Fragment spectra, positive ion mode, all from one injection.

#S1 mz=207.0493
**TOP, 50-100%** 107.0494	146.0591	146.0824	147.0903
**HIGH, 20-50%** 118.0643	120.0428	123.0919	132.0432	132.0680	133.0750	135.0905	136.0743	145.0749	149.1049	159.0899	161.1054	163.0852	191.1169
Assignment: Ion formula probably C7H11O7+. This scan alone may not settle the call. Much of the strong signal is not assigned to this ion. Retention 0.5 min.

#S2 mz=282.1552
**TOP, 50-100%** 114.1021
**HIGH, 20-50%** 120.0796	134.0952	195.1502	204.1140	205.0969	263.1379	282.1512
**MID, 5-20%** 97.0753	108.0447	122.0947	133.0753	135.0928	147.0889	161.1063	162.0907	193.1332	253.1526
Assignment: Not annotated. Retention 0.5 min.

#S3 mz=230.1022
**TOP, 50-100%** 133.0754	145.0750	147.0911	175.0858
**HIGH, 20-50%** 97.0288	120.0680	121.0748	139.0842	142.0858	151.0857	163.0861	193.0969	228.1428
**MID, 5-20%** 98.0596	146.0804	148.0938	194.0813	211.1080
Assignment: Losses from the precursor: 2 H2O to 194.0813, C5H8O4 to 98.0596. Retention 0.4 min.

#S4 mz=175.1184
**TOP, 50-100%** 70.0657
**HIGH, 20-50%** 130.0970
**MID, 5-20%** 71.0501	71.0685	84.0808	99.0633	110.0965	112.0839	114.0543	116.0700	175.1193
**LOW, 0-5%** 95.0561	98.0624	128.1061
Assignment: Likely Arginine, NC(N)=NCCCC(N)C(=O)O (C6H14N4O2, [M+H]+). Class: Carboxylic acids and derivatives. Confidence 0.83. Retention 0.3 min.
Fragment ions: 70.0657: C4H8N+ | 71.0501: C4H7O+ | 84.0808: C5H10N+ (loss of CH5N3O2) | 114.0543: C5H8NO2+ (loss of CH7N3) | 116.0700: C5H10NO2+ (*CCCC(N)C(=O)O) | 130.0970: C5H12N3O+ (loss of CH3NO) | 175.1193: C6H15N4O2+ (precursor)
Ranked candidates for C6H14N4O2 [M+H]+: Arginine, NC(N)=NCCCC(N)C(=O)O, p=0.83 | not listed, p=0.17

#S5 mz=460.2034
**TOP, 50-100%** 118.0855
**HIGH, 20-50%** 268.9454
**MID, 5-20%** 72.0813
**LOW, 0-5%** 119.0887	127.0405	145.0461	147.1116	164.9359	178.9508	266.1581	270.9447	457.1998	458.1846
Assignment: Fragments with one fitting formula: 118.0855 C5H12NO2+, 72.0813 C4H10N+. Retention 0.3 min.

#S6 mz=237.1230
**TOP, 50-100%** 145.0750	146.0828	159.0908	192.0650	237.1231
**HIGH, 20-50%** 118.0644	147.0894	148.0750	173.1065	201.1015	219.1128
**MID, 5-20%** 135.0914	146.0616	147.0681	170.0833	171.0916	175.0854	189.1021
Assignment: Likely formula C12H16N2O3 ([M+H]+, ion C12H17N2O3+). Confidence 0.79. Retention 0.5 min.
Fragment ions: 118.0644: C8H8N+ | 135.0914: C8H11N2+ | 145.0750: C9H9N2+ (loss of C3H8O3) | 147.0894: C9H11N2+ (loss of C3H6O3) | 148.0750: C9H10NO+ (loss of C3H7NO2) | 159.0908: C10H11N2+ (loss of C2H6O3) | 171.0916: C11H11N2+ (loss of CH6O3) | 173.1065: C11H13N2+ (loss of CH2O2 + H2O) | 175.0854: C10H11N2O+ (loss of C2H6O2) | 189.1021: C11H13N2O+ (loss of CH4O2) | 192.0650: C10H10NO3+ (loss of C2H7N) | 201.1015: C12H13N2O+ (loss of 2 H2O) | 219.1128: C12H15N2O2+ (loss of H2O) | 237.1231: C12H17N2O3+ (precursor)

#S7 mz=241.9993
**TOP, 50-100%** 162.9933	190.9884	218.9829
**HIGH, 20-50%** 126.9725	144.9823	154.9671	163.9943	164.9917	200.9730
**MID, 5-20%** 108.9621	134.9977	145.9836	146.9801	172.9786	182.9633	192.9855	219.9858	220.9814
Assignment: Likely inorganic or metal-containing ion. Confidence 0.80. Retention 0.2 min.

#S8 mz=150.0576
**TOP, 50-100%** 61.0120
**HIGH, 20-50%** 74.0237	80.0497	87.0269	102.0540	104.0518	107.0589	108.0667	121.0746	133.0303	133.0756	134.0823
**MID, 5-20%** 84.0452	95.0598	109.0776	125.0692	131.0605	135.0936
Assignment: Likely Methionine, CSCCC(N)C(=O)O (C5H11NO2S, [M+H]+). Confidence 0.75. Retention 0.3 min.
Fragment ions: 61.0120: C2H5S+ (loss of C3H7NO2) | 74.0237: C2H4NO2+ (loss of C3H8S) | 80.0497: C5H6N+ (loss of H6O2S) | 84.0452: C4H6NO+ (loss of CH6OS) | 87.0269: C4H7S+ (loss of CH5NO2) | 102.0540: C4H8NO2+ (loss of CH4S) | 104.0518: C4H10NS+ (loss of CH2O2) | 133.0303: C5H9O2S+ (loss of NH3)
Ranked candidates for C5H11NO2S [M+H]+: Methionine, CSCCC(N)C(=O)O, p=0.75 | not listed, p=0.25

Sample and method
Organism: Solanum tuberosum
MS platform: maXis
Preparation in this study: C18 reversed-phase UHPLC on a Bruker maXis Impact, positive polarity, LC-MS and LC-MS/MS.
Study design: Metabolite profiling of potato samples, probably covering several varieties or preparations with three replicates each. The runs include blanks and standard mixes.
This injection: method: C18 RP-UHPLC, positive mode, maXis Impact
Data set: Food potato 2018
Keywords: Food, potato
